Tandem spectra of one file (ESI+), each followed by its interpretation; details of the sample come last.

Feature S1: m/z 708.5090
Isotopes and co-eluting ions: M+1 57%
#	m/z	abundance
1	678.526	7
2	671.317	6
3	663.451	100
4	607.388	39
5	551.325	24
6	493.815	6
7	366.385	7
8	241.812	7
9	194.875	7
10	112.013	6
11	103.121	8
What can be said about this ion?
Mass differences fit C2H7N to 663.451. Candidate ion formulas, none certain: C46H66N3O3+ (50% of fragment height). Observed at 20.5 min. Energy setting: 25.

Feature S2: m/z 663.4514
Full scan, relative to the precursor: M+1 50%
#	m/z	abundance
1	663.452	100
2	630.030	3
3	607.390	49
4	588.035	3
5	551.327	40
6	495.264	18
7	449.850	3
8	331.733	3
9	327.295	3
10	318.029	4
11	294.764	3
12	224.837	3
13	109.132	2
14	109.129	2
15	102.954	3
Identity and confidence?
[M+H]+ of C42H63O4P, probably Tris(2,4-di-tert-butylphenyl)phosphate, CC(C)(C)c1ccc(OP(=O)(Oc2ccc(C(C)(C)C)cc2C(C)(C)C)Oc2ccc(C(C)(C)C)cc2C(C)(C)C)c(C(C)(C)C)c1. Class: Organic phosphoric acids and derivatives. Confidence 0.75. Observed at 20.7 min. Energy setting: 25.
Possible structures for C42H63O4P [M+H]+ (probability): Tris(2,4-di-tert-butylphenyl)phosphate, CC(C)(C)c1ccc(OP(=O)(Oc2ccc(C(C)(C)C)cc2C(C)(C)C)Oc2ccc(C(C)(C)C)cc2C(C)(C)C)c(C(C)(C)C)c1: 75% | something else: 25%
Assigned peaks: 495.264 C30H40O4P+ | 551.327 C34H48O4P+ | 607.390 C38H56O4P+ | 663.452 precursor

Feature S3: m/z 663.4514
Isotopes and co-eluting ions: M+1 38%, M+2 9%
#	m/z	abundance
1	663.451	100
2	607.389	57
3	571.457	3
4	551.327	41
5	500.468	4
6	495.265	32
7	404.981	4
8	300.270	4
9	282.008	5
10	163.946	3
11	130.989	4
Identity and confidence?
[M+H]+ of C42H63O4P, probably Tris(2,4-di-tert-butylphenyl)phosphate, CC(C)(C)c1ccc(OP(=O)(Oc2ccc(C(C)(C)C)cc2C(C)(C)C)Oc2ccc(C(C)(C)C)cc2C(C)(C)C)c(C(C)(C)C)c1. Class: Organic phosphoric acids and derivatives. Confidence 0.76. Observed at 20.7 min. Energy setting: 25.
Possible structures for C42H63O4P [M+H]+ (probability): Tris(2,4-di-tert-butylphenyl)phosphate, CC(C)(C)c1ccc(OP(=O)(Oc2ccc(C(C)(C)C)cc2C(C)(C)C)Oc2ccc(C(C)(C)C)cc2C(C)(C)C)c(C(C)(C)C)c1: 76% | something else: 24%
Assigned peaks: 130.989 C4H4O3P+ | 551.327 C34H48O4P+ | 607.389 C38H56O4P+ | 663.451 precursor

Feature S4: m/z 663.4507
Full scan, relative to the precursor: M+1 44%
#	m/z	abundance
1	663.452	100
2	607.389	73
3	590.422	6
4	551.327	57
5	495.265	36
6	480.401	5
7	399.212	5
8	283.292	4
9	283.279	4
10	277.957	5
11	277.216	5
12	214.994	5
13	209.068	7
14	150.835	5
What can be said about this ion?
[M+H]+ of C42H63O4P, probably Tris(2,4-di-tert-butylphenyl)phosphate, CC(C)(C)c1ccc(OP(=O)(Oc2ccc(C(C)(C)C)cc2C(C)(C)C)Oc2ccc(C(C)(C)C)cc2C(C)(C)C)c(C(C)(C)C)c1. Class: Organic phosphoric acids and derivatives. Confidence 0.75. Observed at 20.8 min. Energy setting: 25.
Possible structures for C42H63O4P [M+H]+ (probability): Tris(2,4-di-tert-butylphenyl)phosphate, CC(C)(C)c1ccc(OP(=O)(Oc2ccc(C(C)(C)C)cc2C(C)(C)C)Oc2ccc(C(C)(C)C)cc2C(C)(C)C)c(C(C)(C)C)c1: 75% | something else: 25%
Assigned peaks: 551.327 C34H48O4P+ | 607.389 C38H56O4P+ | 663.452 precursor

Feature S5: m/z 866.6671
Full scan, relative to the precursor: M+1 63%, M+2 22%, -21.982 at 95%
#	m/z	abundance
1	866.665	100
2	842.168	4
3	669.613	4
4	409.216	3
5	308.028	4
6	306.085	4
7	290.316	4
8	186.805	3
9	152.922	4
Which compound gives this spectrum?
Ion formula probably C48H93NNaO10+. This ion alone may not settle the call. Observed at 21.0 min. Energy setting: 25.

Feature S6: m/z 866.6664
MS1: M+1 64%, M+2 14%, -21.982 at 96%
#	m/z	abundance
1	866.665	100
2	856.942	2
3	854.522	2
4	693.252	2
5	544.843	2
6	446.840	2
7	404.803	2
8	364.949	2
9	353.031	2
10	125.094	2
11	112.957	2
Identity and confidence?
Ion formula probably C48H93NNaO10+. This ion alone may not settle the call. Observed at 21.0 min. Energy setting: 25.

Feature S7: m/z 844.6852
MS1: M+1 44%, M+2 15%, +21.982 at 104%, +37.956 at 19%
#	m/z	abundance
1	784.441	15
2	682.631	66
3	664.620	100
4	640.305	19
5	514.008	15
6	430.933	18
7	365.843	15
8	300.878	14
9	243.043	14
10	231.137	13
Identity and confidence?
Likely formula C48H93NO10 ([M+H]+, ion C48H94NO10+). Class: Sphingolipids. Confidence 0.84. Observed at 21.0 min. Energy setting: 25.
Assigned peaks: 231.137 C15H19O2+ | 664.620 C42H82NO4+ | 682.631 C42H84NO5+

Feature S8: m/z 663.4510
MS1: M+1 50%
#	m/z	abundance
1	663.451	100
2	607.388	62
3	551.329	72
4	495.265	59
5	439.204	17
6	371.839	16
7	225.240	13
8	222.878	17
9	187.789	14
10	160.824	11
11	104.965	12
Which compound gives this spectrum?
Ion formula C42H64O4P+; adduct and structure open. A better scan would help confirm this. Observed at 21.1 min. Energy setting: 25.

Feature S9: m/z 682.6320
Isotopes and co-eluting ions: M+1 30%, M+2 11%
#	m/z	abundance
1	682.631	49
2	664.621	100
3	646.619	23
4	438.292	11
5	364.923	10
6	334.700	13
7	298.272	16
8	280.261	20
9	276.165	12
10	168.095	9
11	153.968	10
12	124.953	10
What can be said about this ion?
Likely formula C42H83NO5 ([M+H]+, ion C42H84NO5+). Class: Sphingolipids. A better scan would help confirm this. Confidence 0.93. Observed at 21.2 min. Energy setting: 25.
Assigned peaks: 298.272 C18H36NO2+ | 664.621 C42H82NO4+ | 682.631 precursor

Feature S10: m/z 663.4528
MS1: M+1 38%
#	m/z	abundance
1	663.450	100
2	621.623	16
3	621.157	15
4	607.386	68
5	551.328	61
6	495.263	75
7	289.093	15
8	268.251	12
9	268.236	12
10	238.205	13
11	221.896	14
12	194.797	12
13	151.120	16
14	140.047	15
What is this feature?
Ion formula C42H64O4P+; adduct and structure open. A better scan would help confirm this. Observed at 21.2 min. Energy setting: 25.

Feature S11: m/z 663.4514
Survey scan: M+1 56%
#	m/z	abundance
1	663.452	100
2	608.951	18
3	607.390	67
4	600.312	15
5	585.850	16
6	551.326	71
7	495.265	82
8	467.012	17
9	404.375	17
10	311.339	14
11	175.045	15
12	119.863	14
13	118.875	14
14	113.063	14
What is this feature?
Ion formula C42H64O4P+; adduct and structure open. A better scan would help confirm this. Observed at 21.2 min. Energy setting: 25.

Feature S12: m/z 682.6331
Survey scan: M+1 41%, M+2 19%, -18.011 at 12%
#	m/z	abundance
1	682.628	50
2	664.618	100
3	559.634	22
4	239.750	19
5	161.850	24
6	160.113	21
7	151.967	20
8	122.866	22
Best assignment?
Ion formula probably C42H84NO5+. Observed at 21.3 min. Energy setting: 25.

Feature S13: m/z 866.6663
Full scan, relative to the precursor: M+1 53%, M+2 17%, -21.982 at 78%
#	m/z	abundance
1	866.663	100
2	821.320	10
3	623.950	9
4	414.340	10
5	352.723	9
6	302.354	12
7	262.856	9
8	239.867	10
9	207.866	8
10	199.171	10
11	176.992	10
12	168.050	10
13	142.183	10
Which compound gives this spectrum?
Ion formula C48H93NNaO10+; adduct and structure open. This ion alone may not settle the call. Observed at 21.3 min. Energy setting: 25.

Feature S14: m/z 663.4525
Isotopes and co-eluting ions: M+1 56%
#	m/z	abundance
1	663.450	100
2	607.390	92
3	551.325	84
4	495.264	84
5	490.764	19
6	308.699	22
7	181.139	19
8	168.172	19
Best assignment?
[M+H]+ of C42H63O4P; best candidate, uncertain: Tris(2,4-di-tert-butylphenyl)phosphate, CC(C)(C)c1ccc(OP(=O)(Oc2ccc(C(C)(C)C)cc2C(C)(C)C)Oc2ccc(C(C)(C)C)cc2C(C)(C)C)c(C(C)(C)C)c1. Observed at 21.4 min. Energy setting: 25.

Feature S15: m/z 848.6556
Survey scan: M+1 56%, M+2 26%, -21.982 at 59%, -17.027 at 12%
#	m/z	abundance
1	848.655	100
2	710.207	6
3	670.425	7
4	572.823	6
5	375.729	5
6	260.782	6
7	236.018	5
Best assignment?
Ion formula probably C48H91NNaO9+. This ion alone may not settle the call. Observed at 21.6 min. Energy setting: 25.

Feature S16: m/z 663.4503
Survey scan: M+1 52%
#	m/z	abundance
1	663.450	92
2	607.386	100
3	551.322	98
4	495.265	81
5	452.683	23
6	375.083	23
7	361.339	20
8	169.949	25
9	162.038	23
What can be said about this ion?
Ion formula C42H64O4P+; adduct and structure open. A better scan would help confirm this. Observed at 21.6 min. Energy setting: 25.

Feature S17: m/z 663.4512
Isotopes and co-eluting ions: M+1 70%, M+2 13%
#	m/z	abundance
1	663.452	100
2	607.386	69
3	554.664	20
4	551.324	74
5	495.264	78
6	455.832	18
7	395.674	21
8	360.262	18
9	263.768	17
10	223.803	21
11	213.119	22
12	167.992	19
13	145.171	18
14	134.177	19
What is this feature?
Ion formula C42H64O4P+; adduct and structure open. A better scan would help confirm this. Confidence 0.94. Observed at 21.7 min. Energy setting: 25.
Possible structures for C42H63O4P [M+H]+ (probability): Tris(2,4-di-tert-butylphenyl)phosphate, CC(C)(C)c1ccc(OP(=O)(Oc2ccc(C(C)(C)C)cc2C(C)(C)C)Oc2ccc(C(C)(C)C)cc2C(C)(C)C)c(C(C)(C)C)c1: 32% | something else: 68%
Assigned peaks: 495.264 C30H40O4P+ | 551.324 C34H48O4P+ | 607.386 C38H56O4P+ | 663.452 precursor

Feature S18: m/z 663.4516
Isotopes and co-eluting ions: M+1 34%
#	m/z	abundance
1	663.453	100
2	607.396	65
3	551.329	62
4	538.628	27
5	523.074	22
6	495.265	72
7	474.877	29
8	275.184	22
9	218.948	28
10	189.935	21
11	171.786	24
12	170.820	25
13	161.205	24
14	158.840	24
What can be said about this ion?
Ion formula probably C42H64O4P+. Observed at 22.0 min. Energy setting: 25.

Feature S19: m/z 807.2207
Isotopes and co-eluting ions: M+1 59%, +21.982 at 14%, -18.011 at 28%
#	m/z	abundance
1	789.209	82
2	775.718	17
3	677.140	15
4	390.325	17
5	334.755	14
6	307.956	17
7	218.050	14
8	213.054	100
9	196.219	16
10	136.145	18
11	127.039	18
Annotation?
Mass differences fit H2O to 789.209. Observed at 22.3 min. Energy setting: 25.

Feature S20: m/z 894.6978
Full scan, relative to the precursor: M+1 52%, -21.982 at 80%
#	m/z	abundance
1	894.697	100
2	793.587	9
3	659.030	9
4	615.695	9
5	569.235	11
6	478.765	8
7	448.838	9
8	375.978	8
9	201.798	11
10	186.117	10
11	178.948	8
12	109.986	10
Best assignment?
Ion formula probably C50H97NNaO10+. This ion alone may not settle the call. Observed at 22.3 min. Energy setting: 25.

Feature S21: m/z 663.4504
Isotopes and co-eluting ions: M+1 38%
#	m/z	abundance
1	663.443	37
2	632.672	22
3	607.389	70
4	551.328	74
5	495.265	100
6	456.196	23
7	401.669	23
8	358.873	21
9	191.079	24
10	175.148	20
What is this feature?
Ion formula C42H64O4P+; adduct and structure open. A better scan would help confirm this. Observed at 22.3 min. Energy setting: 25.

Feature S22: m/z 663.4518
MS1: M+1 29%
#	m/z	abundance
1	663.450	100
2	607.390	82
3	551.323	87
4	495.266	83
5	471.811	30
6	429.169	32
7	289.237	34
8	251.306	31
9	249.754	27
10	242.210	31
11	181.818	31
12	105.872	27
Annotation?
Ion formula C42H64O4P+; adduct and structure open. Observed at 22.6 min. Energy setting: 25.

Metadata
Organism: Hevea guianensis
MS platform: Thermo LTQ XL
Run details: material: latex; method: positive mode, reversed phase C18; chromatography: Reversed phase; CERI L-column3 C18 Metal-Free column (100 x 2mm, 2µm)
Study: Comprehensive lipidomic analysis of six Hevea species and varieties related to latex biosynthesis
